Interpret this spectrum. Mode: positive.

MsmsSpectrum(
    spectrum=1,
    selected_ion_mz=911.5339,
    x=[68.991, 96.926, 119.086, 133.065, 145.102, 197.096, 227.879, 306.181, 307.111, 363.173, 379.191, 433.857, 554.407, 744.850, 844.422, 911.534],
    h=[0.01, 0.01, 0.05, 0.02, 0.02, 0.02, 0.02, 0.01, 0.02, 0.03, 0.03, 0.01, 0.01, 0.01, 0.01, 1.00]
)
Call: By mass alone: 145.102 C11H13+, 133.065 C9H9O+, 119.086 C9H11+. No formula scored well. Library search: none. CE 30.
